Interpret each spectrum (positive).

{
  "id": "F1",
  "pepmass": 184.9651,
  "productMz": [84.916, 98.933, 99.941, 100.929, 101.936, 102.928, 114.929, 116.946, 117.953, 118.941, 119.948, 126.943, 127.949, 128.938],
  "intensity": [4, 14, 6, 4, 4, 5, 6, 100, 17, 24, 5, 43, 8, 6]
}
Likely inorganic or metal-containing ion. Estimated probability 0.80. tR 564 s.

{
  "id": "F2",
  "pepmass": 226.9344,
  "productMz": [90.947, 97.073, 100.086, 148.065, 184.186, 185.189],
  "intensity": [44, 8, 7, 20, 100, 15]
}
Likely inorganic or metal-containing ion. A better scan would help confirm this. Estimated probability 0.74. tR 556 s.

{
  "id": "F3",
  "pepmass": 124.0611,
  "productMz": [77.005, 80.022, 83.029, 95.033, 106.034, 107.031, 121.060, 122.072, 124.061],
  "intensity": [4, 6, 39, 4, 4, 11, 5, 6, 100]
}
Best ion formula, uncertain: C3H10NO4+. A better scan would help confirm this. tR 556 s.

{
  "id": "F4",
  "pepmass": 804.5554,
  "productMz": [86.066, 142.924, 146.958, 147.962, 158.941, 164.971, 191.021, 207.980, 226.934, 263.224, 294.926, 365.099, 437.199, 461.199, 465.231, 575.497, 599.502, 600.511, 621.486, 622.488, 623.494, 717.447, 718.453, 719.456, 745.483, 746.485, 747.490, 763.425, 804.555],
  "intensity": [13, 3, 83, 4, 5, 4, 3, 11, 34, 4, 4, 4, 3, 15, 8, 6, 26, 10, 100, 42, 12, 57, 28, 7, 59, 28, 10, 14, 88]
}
Tentatively the lipid PC 36:4 (C44H80NO8P, [M+Na]+). Estimated probability 0.66. tR 556 s.

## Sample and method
Source given for the study: Several mushrooms species
Instrument: impact HD
Extract: methanol
Setting: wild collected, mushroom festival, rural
Material: mushroom fruiting body tissue
Dataset: Mount Pisgah Mushrooms 2019 Samples
Tags: Mushrooms, Mount Pisgah
Repository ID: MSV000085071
